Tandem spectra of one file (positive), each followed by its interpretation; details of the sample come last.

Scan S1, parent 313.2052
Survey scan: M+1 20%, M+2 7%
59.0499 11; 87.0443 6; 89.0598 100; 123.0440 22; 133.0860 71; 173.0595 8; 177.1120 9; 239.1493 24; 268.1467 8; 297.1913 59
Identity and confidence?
Likely formula C13H26O7 ([M+NH4]+, ion C13H30NO7+). What was isolated is the M+1 isotope of that ion. (p = 0.91). Observed at 5.7 min. Energy setting: 30.

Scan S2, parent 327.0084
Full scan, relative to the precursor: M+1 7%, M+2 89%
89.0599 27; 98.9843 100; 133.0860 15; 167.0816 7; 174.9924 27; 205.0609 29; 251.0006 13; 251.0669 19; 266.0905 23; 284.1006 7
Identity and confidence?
The ion is C9H19Cl3O4P+. Observed at 5.7 min. Energy setting: 30.

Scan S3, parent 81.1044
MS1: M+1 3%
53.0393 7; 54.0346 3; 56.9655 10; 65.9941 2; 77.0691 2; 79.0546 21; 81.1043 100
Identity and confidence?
No formula scored well. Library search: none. Observed at 5.7 min. Energy setting: 30.

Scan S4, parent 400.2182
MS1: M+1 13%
64.8981 19; 86.0963 23; 87.0442 32 "C4H7O2+"; 103.0391 73 "C4H7O3+"; 116.0705 22; 154.0305 17; 355.1589 38 "C14H27O10+ (loss of C2H7N)"; 400.2181 100 "C16H34NO10+ (precursor)"
Annotation?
Tentative composition C16H34NO10+. (p = 0.75). Observed at 5.7 min. Energy setting: 30.

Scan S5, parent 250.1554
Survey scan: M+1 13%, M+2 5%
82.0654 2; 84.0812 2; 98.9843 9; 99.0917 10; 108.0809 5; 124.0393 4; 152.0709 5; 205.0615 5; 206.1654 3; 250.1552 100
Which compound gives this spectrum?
Neutral losses: CO2 to 206.1654. Small ions: 152.0709 C8H10NO2+, 124.0393 C6H6NO2+, 108.0809 C7H10N+, 99.0917 C5H11N2+, 84.0812 C5H10N+, 82.0654 C5H8N+. Possible markers: 84.0812 (lysine or pipecolate immonium). No formula scored well. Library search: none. Observed at 5.8 min. Energy setting: 30.

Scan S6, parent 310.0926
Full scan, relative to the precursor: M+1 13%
59.0498 4 "C3H7O+"; 84.0813 2; 89.0600 4 "C4H9O2+"; 103.0391 8 "C4H7O3+"; 117.0334 4; 145.0286 29 "C9H5O2+"; 164.0702 11 "C9H10NO2+"; 177.0548 100 "C10H9O3+"; 178.0581 3; 292.0821 10 "C14H14NO6+ (loss of H2O)"
What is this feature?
Tentatively Feruloylaspartic acid, COc1cc(C=CC(=O)NC(CC(=O)O)C(=O)O)ccc1O (C14H15NO7, [M+H]+). (p = 0.64). Observed at 5.8 min. Energy setting: 30.
Structure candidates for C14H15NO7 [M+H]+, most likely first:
  Feruloylaspartic acid, COc1cc(C=CC(=O)NC(CC(=O)O)C(=O)O)ccc1O (0.64)
  COc1cc(C=CC(=O)OCC=CCO[N+](=O)[O-])ccc1O (0.07)
  something else (0.29)

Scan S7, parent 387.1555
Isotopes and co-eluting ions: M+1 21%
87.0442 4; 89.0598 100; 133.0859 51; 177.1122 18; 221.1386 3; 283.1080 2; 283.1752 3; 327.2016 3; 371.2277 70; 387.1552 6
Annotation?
Small ions: 89.0598 C4H9O2+. Possible markers: 89.0598 (polyethylene glycol unit). No formula scored well. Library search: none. Observed at 5.8 min. Energy setting: 30.

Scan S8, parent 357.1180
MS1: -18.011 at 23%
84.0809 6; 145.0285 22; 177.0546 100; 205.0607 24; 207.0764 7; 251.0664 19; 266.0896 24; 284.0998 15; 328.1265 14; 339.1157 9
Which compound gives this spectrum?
Neutral losses: C6H12O6 to 177.0546. Small ions: 84.0809 C5H10N+. No formula scored well. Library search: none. Observed at 5.9 min. Energy setting: 30.

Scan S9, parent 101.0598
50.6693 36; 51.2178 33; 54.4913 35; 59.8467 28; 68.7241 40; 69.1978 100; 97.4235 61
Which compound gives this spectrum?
Tentative composition C5H9O2+. May be an in-source fragment. Some main peaks are unassigned, so the spectrum may be mixed. The spectrum may be mixed. Observed at 5.9 min. Energy setting: 30.

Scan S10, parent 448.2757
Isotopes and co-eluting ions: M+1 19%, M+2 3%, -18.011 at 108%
68.0205 7; 87.0442 100 "C4H7O2+"; 89.0598 24 "C4H9O2+"; 113.0598 12 "C6H9O2+"; 131.0702 13 "C6H11O3+"; 133.0859 11; 175.0964 5 "C8H15O4+"; 219.1232 7 "C10H19O5+"; 395.2280 30 "C18H35O9+ (loss of 2 H2O + NH3)"; 448.2770 9 "C18H42NO11+ (precursor)"
What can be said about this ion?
Tentative composition C18H42NO11+. (p = 0.66). Observed at 5.9 min. Energy setting: 30.

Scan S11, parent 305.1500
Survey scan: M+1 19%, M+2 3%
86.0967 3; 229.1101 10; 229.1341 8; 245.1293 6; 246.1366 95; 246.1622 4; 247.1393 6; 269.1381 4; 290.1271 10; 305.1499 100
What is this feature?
Candidate ion formulas, none certain: C16H21N2O4+ (70% of fragment height). If right, neutral C16H20N2O4, [M+H]+. If C16H21N2O4+: fragment formulas: 245.1293 C14H17N2O2+, 229.1341 C14H17N2O+. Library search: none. Observed at 5.9 min. Energy setting: 30.

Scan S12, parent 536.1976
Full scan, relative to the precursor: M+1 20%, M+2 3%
87.0443 6 "C4H7O2+"; 91.0576 6; 145.0284 9 "C9H5O2+"; 177.0548 100 "C10H9O3+"; 178.0580 6; 299.0619 14 "C9H15O11+"; 339.1068 9 "C16H19O8+"; 357.1174 14 "C16H21O9+"; 492.5994 5; 520.8373 5
Which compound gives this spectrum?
Tentatively COc1cc(C=CC(=O)OCC2OC(CO)(OC3OC(CO)C(O)C(O)C3O)C(O)C2O)ccc1O or a related isomer (C22H30O14, [M+NH4]+). (p = 0.52). Observed at 6.0 min. Energy setting: 30.
Structure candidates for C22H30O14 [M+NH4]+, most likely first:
  Sibiricose A5, COc1cc(C=CC(=O)OC2C(O)C(CO)OC2(CO)OC2OC(CO)C(O)C(O)C2O)ccc1O (0.13)
  COc1cc(C=CC(=O)OCC2OC(CO)(OC3OC(CO)C(O)C(O)C3O)C(O)C2O)ccc1O (0.06)
  Arillatose B, COc1cc(C=CC(=O)OCC2OC(OC3(CO)OC(CO)C(O)C3O)C(O)C(O)C2O)ccc1O (0.06)
  something else (0.75)

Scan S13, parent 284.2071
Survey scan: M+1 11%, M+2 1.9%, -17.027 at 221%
59.0498 46 "C3H7O+"; 89.0598 100 "C4H9O2+"; 133.0862 76; 159.0552 28; 205.0609 82; 207.0770 27; 239.1027 26; 251.0657 64; 266.0901 47; 267.1802 81 "C12H27O6+ (loss of NH3)"
What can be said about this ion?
Likely formula C12H26O6 ([M+NH4]+, ion C12H30NO6+). This scan alone may not settle the call. (p = 0.93). Observed at 6.0 min. Energy setting: 30.
Structure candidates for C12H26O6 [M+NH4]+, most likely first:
  CC(CO)OCC(C)OCCOCCOCCO (in silico) (0.04)
  CC(O)COC(C)COCCOCCOCCO (in silico) (0.04)
  COCCOCCOCCOCCOC(C)CO (0.03)
  something else (0.89)

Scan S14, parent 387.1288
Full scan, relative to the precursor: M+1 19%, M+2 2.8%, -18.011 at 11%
87.0440 3; 89.0598 19 "C4H9O2+"; 119.0491 10 "C8H7O+"; 133.0861 9; 147.0442 10 "C9H7O2+"; 175.0390 36 "C10H7O3+"; 207.0652 100 "C11H11O4+"; 208.0685 3; 369.1196 3; 371.2278 11
Best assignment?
[M+H]+ of C17H22O10; probably Sinapoylhexoside, COc1cc(C=CC(=O)OC2OC(CO)C(O)C(O)C2O)cc(OC)c1O or a near isomer. (p = 0.76). Observed at 6.0 min. Energy setting: 30.
Structure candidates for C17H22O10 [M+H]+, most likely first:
  COc1cc(C=CC(=O)OCC2OC(O)C(O)C(O)C2O)cc(OC)c1O (0.11)
  Sinapoylhexoside, COc1cc(C=CC(=O)OC2OC(CO)C(O)C(O)C2O)cc(OC)c1O (0.10)
  something else (0.79)

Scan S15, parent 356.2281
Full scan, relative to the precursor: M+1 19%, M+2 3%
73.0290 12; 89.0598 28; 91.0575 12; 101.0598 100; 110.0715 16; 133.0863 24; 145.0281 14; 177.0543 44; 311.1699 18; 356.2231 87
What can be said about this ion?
Neutral losses: C2H7N to 311.1699. Small ions: 101.0598 C5H9O2+, 89.0598 C4H9O2+, 73.0290 C3H5O2+. Possible markers: 89.0598 (polyethylene glycol unit). No formula scored well. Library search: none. Observed at 6.0 min. Energy setting: 30.

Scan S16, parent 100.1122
55.0549 77 "C4H7+ (loss of C2H7N)"; 56.0501 100 "C3H6N+ (loss of C3H8)"; 58.0293 12; 59.0496 10; 72.0813 18 "C4H10N+ (loss of C2H4)"; 82.0655 34; 83.0494 11; 83.0858 95 "C6H11+ (loss of NH3)"; 97.0096 12; 100.1122 27 "C6H14N+ (precursor)"
Best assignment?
Likely formula C6H13N ([M+H]+, ion C6H14N+). This scan alone may not settle the call. (p = 0.93) The spectrum may be mixed. Observed at 6.0 min. Energy setting: 30.
Structure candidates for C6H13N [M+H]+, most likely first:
  Cyclohexylamine, NC1CCCCC1 (0.19)
  4-Methylpiperidine, CC1CCNCC1 (0.08)
  Hexamethyleneimine, C1CCCNCC1 (0.03)
  something else (0.70)

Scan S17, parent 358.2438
89.0598 100 "C4H9O2+"; 133.0859 46; 177.1123 20 "C8H17O4+"; 205.0608 28; 251.0662 20; 266.0897 38; 283.1753 26 "C12H27O7+ (loss of C3H9NO)"; 284.1009 16; 328.1269 16; 341.2171 61 "C15H33O8+ (loss of NH3)"
What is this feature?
Tentative composition C15H36NO8+. This ion alone may not settle the call. (p = 0.78) The spectrum may be mixed. Observed at 6.0 min. Energy setting: 30.

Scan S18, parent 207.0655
59.0499 46 "C3H7O+"; 91.0544 39 "C7H7+ benzyl/tropylium"; 95.0856 27; 117.0553 15; 119.0492 81 "C8H7O+ (loss of C3H4O3)"; 147.0442 74 "C9H7O2+ coumaroyl acylium"; 161.0967 19; 161.1332 15; 175.0390 100 "C10H7O3+ (loss of CH4O)"; 207.0653 42 "C11H11O4+ (precursor)"
What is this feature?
Likely Sinapic acid, COc1cc(C=CC(=O)O)cc(OC)c1O (C11H12O5, [M+H-H2O]+). (p = 0.75) The spectrum may be mixed. Observed at 6.0 min. Energy setting: 30.
Structure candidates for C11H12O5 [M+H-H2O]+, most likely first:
  Sinapic acid, COc1cc(C=CC(=O)O)cc(OC)c1O (0.75)
  something else (0.25)

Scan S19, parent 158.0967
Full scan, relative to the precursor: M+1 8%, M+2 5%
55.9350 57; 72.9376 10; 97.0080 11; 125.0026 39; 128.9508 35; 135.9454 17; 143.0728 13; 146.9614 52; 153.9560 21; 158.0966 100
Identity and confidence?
The ion is C11H12N+. May be an in-source fragment. Some main peaks are unassigned, so the spectrum may be mixed. Observed at 6.0 min. Energy setting: 30.

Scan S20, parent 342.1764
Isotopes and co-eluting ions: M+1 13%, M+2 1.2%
59.0498 15 "C3H7O+"; 73.0289 100 "C3H5O2+"; 87.0442 17 "C4H7O2+"; 89.0598 25 "C4H9O2+"; 103.0390 59 "C4H7O3+"; 117.0547 39 "C5H9O3+"; 133.0861 10; 279.1444 9 "C12H23O7+ (loss of CH5NO2)"; 307.1391 61 "C13H23O8+ (loss of H2O + NH3)"; 342.1726 21 "C13H28NO9+ (precursor)"
What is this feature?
Likely formula C13H24O9 ([M+NH4]+, ion C13H28NO9+). (p = 0.75). Observed at 6.0 min. Energy setting: 30.
Structure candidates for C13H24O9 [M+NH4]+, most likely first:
  O=COCCOCCOCCOCCOCCOCC(=O)O (in silico) (0.19)
  something else (0.81)

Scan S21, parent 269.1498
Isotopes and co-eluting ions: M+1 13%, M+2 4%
81.0703 17 "C6H9+"; 83.0859 18 "C6H11+"; 95.0853 24 "C7H11+"; 122.0600 25 "C7H8NO+"; 151.1124 16 "C10H15O+"; 164.0704 92 "C9H10NO2+"; 182.0817 52 "C9H12NO3+ (loss of C4H9NO)"; 206.0812 18 "C11H12NO3+ (loss of C2H9NO)"; 224.0919 100 "C11H14NO4+ (loss of C2H7N)"; 233.1546 16
Which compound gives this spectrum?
Likely formula C13H17NO4 ([M+NH4]+, ion C13H21N2O4+). (p = 0.85). Observed at 6.0 min. Energy setting: 30.

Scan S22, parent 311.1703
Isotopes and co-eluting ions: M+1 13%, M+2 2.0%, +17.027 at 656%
59.0499 10 "C3H7O+"; 73.0289 71 "C3H5O2+"; 87.0443 5 "C4H7O2+"; 88.0757 4; 89.0598 100 "C4H9O2+"; 117.0546 30 "C5H9O3+"; 133.0858 47; 177.1122 15 "C8H17O4+"; 178.0576 5; 283.1754 24 "C12H27O7+ (loss of CO)"
Best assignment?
Tentatively O=COCCOCCOCCOCCOCCOCCO (C13H26O8, [M+H]+). (p = 0.69). Observed at 6.1 min. Energy setting: 30.
Structure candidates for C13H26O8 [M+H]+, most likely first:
  O=COCCOCCOCCOCCOCCOCCO (0.69)
  O=C(O)CCOCCOCCOCCOCCOCCO (0.03)
  something else (0.28)

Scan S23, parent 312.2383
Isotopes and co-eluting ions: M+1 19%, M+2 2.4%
59.0499 39 "C3H7O+"; 73.0290 63 "C3H5O2+"; 87.0444 42 "C4H7O2+"; 89.0599 100 "C4H9O2+"; 90.0633 29; 117.0548 28 "C5H9O3+"; 133.0861 62; 151.0972 23 "C6H15O4+"; 267.1801 43 "C12H27O6+ (loss of C2H7N)"; 284.1796 19
Best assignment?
Tentative composition C14H34NO6+. (p = 0.67). Observed at 6.1 min. Energy setting: 30.

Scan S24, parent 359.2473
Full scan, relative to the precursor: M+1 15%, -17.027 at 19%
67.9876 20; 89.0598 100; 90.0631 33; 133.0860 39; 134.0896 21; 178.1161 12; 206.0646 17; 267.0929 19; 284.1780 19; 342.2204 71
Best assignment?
The ion is C15H36NO8+. What was isolated is the M+1 isotope of that ion. Observed at 6.1 min. Energy setting: 30.

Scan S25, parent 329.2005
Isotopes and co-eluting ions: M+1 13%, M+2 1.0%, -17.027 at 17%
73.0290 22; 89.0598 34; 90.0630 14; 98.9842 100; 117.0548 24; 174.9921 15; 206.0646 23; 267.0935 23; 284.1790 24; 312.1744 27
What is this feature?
Tentative composition C13H30NO8+. What was isolated is the M+1 isotope of that ion. Observed at 6.1 min. Energy setting: 30.

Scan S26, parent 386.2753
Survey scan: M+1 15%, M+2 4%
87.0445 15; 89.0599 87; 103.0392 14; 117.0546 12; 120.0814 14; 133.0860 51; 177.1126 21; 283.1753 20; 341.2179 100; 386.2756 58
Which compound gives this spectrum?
Neutral losses: C2H7N to 341.2179. Small ions: 120.0814 C8H10N+, 117.0546 C5H9O3+, 103.0392 C4H7O3+, 89.0599 C4H9O2+, 87.0445 C4H7O2+. Possible markers: 89.0599 (polyethylene glycol unit). No formula scored well. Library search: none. Observed at 6.1 min. Energy setting: 30.

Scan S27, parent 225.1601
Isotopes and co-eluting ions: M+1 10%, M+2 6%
55.0549 4; 83.0857 4; 98.0601 33 "C5H8NO+"; 112.0758 8 "C6H10NO+"; 140.1071 100 "C8H14NO+ (loss of C4H7NO)"; 141.0909 4; 166.0574 5; 179.0814 7; 211.0713 14; 225.1601 88 "C12H21N2O2+ (precursor)"
Best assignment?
Likely formula C12H20N2O2 ([M+H]+, ion C12H21N2O2+). (p = 0.79). Observed at 6.1 min. Energy setting: 30.
Structure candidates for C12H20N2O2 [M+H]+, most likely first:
  1-[3-(2-oxopyrrolidin-1-yl)butyl]pyrrolidin-2-one, CC(CCN1CCCC1=O)N1CCCC1=O (0.45)
  1-[4-(2-oxopyrrolidin-1-yl)butyl]pyrrolidin-2-one, O=C1CCCN1CCCCN1CCCC1=O (0.04)
  something else (0.51)

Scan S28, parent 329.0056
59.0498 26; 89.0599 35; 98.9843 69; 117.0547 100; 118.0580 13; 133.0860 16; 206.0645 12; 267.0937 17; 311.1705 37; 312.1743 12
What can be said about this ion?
Tentative composition C9H19Cl3O4P+. What was isolated is the M+2 isotope of that ion. The spectrum may be mixed. Observed at 6.1 min. Energy setting: 30.

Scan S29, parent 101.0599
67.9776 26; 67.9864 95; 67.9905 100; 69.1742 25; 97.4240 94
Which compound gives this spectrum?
Tentative composition C5H9O2+. Some main peaks are unassigned, so the spectrum may be mixed. The spectrum may be mixed. Observed at 6.2 min. Energy setting: 30.

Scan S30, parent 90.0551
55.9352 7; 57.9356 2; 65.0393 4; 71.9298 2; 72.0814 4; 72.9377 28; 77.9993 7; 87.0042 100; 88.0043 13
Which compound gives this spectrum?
The ion is C3H8NO2+. Some main peaks are unassigned, so the spectrum may be mixed. Observed at 6.2 min. Energy setting: 30.

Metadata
Mass spectrometer: Thermo Scientific Q Exactive Plus
Repository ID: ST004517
